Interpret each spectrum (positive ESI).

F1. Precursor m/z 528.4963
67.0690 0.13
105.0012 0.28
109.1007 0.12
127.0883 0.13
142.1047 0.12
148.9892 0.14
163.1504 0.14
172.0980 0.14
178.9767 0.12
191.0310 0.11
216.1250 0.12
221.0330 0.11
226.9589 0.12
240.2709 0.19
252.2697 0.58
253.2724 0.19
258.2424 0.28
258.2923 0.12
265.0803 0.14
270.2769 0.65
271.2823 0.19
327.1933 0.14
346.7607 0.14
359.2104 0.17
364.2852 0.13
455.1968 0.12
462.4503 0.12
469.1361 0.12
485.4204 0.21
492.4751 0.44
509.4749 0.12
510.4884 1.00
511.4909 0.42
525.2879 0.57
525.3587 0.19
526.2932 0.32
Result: Tentatively the lipid Cer 32:0;O3 (C32H65NO4, [M+H]+). Much of the strong signal is not assigned to this ion. Retention time: 625 s.

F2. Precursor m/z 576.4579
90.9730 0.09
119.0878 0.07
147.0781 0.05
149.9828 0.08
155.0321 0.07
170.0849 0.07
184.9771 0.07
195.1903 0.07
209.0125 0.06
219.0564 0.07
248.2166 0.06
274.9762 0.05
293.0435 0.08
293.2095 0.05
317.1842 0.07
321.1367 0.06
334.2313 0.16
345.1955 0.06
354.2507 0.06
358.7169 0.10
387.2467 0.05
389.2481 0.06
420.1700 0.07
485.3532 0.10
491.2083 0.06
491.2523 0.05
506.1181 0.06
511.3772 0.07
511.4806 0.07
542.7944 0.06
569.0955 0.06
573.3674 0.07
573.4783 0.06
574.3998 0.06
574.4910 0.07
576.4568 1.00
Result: Best ion formula, uncertain: C33H63NNaO5+. This ion alone may not settle the call. Retention time: 655 s.

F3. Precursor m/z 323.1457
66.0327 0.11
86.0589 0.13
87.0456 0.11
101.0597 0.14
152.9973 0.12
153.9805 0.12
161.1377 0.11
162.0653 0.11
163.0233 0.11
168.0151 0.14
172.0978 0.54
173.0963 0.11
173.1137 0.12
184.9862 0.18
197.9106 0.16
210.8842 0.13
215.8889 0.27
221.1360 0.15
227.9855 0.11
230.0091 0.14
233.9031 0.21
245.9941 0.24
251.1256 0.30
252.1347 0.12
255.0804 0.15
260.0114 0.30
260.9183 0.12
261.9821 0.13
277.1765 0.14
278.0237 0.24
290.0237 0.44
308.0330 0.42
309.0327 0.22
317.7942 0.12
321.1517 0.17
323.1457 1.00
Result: Small ions: 87.0456 C4H7O2+, 86.0589 C4H8NO+. Retention time: 692 s.

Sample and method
Source given for the study: environmental samples
Acquired on: maXis
Preparation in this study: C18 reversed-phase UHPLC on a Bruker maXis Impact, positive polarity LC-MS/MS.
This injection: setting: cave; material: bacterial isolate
Study: Cave Bacteria Metabolic Profiling
